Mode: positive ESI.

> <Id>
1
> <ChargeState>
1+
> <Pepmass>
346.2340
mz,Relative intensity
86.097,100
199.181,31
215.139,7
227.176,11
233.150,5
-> Tentatively Leu-Leu-Thr, CC(C)CC(N)C(=O)NC(CC(C)C)C(=O)NC(C(=O)O)C(C)O or a related isomer (C16H31N3O5, [M+H]+). Likely class: Polypeptides. Eluted at 2.7 min.
Peak formulas, by exact mass: 86.097 = C5H12N+; 199.181 = C11H23N2O+ (C5H9NO4 lost); 215.139 = C10H19N2O3+ (C6H13NO2 lost); 227.176 = C12H23N2O2+ (C4H9NO3 lost); 233.150 = C10H21N2O4+ (C6H11NO lost)

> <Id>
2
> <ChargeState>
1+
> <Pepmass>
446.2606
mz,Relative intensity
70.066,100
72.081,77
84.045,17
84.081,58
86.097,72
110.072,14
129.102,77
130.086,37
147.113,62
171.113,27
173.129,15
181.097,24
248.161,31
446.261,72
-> Ion C19H36N5O7+, likely [M+H]+ of C19H35N5O7; structure open. Likely class: Polypeptides. This scan alone may not settle the call. Eluted at 2.6 min.
Peak formulas, by exact mass: 70.066 = C4H8N+; 72.081 = C4H10N+; 84.045 = C4H6NO+; 84.081 = C5H10N+; 86.097 = C5H12N+; 110.072 = C5H8N3+; 130.086 = C6H12NO2+; 147.113 = C6H15N2O2+; 171.113 = C8H15N2O2+; 173.129 = C8H17N2O2+; 181.097 = C9H13N2O2+; 248.161 = C10H22N3O4+ (C9H14N2O3 lost); 446.261 = precursor

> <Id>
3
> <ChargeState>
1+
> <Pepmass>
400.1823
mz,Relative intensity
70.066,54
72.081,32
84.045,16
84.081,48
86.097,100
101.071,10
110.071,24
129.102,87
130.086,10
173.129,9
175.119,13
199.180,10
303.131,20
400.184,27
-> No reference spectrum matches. Ranked ion formulas (unconfirmed): C16H26N5O7+ (94% of fragment height). By mass alone: 173.129 C8H17N2O2+, 130.086 C6H12NO2+, 110.071 C5H8N3+, 101.071 C4H9N2O+, 86.097 C5H12N+, 84.081 C5H10N+, 84.045 C4H6NO+, 72.081 C4H10N+, 70.066 C4H8N+. Commonly read as 110.071 (histidine immonium), 86.097 (leucine or isoleucine immonium), 84.081 (lysine or pipecolate immonium), though other structures fit. Eluted at 2.6 min.

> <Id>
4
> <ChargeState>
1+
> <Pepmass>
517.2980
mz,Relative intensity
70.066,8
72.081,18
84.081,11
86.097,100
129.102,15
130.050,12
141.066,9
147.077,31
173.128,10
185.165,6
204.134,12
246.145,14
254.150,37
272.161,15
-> Best ion formula, uncertain: C22H41N6O8+. Likely class: Carboxylic acids and derivatives. Eluted at 2.7 min.
Peak formulas, by exact mass: 70.066 = C4H8N+; 72.081 = C4H10N+; 84.081 = C5H10N+; 86.097 = C5H12N+; 130.050 = C5H8NO3+; 141.066 = C6H9N2O2+; 147.077 = C5H11N2O3+; 173.128 = C8H17N2O2+; 185.165 = C10H21N2O+; 204.134 = C8H18N3O3+; 246.145 = C10H20N3O4+; 254.150 = C12H20N3O3+; 272.161 = C12H22N3O4+

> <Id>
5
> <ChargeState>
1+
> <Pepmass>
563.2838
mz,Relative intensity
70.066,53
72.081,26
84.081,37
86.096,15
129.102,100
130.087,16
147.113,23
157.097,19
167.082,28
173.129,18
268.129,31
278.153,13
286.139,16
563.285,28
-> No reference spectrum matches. No formula scored well. By mass alone: 173.129 C8H17N2O2+, 167.082 C8H11N2O2+, 157.097 C7H13N2O2+, 147.113 C6H15N2O2+, 130.087 C6H12NO2+, 86.096 C5H12N+, 84.081 C5H10N+, 72.081 C4H10N+, 70.066 C4H8N+. Commonly read as 84.081 (lysine or pipecolate immonium), 70.066 (proline immonium), though other structures fit. Eluted at 2.6 min.

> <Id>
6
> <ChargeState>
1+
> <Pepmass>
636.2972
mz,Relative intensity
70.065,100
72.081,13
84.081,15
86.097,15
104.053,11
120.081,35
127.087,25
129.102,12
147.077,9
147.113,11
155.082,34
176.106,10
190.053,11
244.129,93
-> Best ion formula, uncertain: C28H42N7O10+. This scan alone may not settle the call. Eluted at 2.7 min.
Peak formulas, by exact mass: 70.065 = C4H8N+; 72.081 = C4H10N+; 84.081 = C5H10N+; 86.097 = C5H12N+; 120.081 = C8H10N+; 127.087 = C6H11N2O+; 147.077 = C5H11N2O3+; 147.113 = C6H15N2O2+; 155.082 = C7H11N2O2+; 176.106 = C9H12N4+•; 244.129 = C10H18N3O4+

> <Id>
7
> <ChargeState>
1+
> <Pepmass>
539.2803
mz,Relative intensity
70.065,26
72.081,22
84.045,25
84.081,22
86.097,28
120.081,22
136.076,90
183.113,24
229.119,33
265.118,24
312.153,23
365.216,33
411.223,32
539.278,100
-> Best ion formula, uncertain: C22H40N6NaO8+. Likely class: Carboxylic acids and derivatives. This ion alone may not settle the call. Eluted at 2.7 min.
Peak formulas, by exact mass: 70.065 = C4H8N+; 72.081 = C4H10N+; 84.045 = C4H6NO+; 84.081 = C5H10N+; 86.097 = C5H12N+; 120.081 = C8H10N+; 136.076 = C8H10NO+; 183.113 = C9H15N2O2+; 411.223 = C17H32N4NaO6+ (C5H8N2O2 lost); 539.278 = precursor

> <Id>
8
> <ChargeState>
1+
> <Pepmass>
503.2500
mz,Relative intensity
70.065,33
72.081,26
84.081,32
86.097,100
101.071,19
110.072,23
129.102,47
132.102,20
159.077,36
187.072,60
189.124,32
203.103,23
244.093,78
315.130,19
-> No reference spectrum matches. Ranked ion formulas (unconfirmed): C25H35N4O7+ (100% of fragment height). By mass alone: 159.077 C6H11N2O3+, 132.102 C6H14NO2+, 110.072 C5H8N3+, 101.071 C4H9N2O+, 86.097 C5H12N+, 84.081 C5H10N+, 72.081 C4H10N+, 70.065 C4H8N+. Commonly read as 110.072 (histidine immonium), 86.097 (leucine or isoleucine immonium), 84.081 (lysine or pipecolate immonium), though other structures fit. Eluted at 2.6 min.

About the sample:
Species: Mus musculus
Mass spectrometer: Q Exactive
Material: caecum
Method: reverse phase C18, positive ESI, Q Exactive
Extract: methanol-water (1:1)
Title: ABX 3D Mouse Plates 1-16
